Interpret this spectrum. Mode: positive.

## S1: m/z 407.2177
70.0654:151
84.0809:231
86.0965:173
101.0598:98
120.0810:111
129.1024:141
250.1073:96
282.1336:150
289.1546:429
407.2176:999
Ranked ion formulas (unconfirmed): C21H31N2O6+ (score 0.87, explains 86%). The first would be C21H30N2O6 as [M+H]+. Under C21H31N2O6+: fragments: 289.1546 C16H21N2O3+, 282.1336 C14H20NO5+, 250.1073 C13H16NO4+, 129.1024 C6H13N2O+, 120.0810 C8H10N+, 101.0598 C5H9O2+, 86.0965 C5H12N+, 84.0809 C5H10N+, 70.0654 C4H8N+. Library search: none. RT 143 s.
